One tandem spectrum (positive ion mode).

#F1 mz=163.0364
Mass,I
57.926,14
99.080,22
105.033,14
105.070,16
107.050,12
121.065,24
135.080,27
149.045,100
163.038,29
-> Reads as siloxane background ion. Observed at 0.5 min.

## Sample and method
Organisms in the study include: Botrytis cinerea, Bacillus subtilis
Mass spectrometer: Q Exactive HF
Study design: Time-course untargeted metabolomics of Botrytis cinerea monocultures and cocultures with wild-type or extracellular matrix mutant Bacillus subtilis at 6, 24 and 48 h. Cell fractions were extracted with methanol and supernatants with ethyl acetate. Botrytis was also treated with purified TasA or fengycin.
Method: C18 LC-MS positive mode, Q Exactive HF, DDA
Dataset: Botrytis-Bacillus - Interaction
